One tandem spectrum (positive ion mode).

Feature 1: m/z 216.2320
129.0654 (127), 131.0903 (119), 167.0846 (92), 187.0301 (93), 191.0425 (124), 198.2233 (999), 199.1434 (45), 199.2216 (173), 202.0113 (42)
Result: Likely formula C13H29NO ([M+H]+, ion C13H30NO+). Eluted at 4.6 min.
Peak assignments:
198.2233 C13H28N+ (H2O lost)

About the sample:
Sample origin: Oculina patagonica
Mass spectrometer: maXis
Setting: 28 °C
Method: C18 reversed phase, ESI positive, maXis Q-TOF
Material: coral tissue
Treatment: coral with the two vibrios in separate membranes
Project: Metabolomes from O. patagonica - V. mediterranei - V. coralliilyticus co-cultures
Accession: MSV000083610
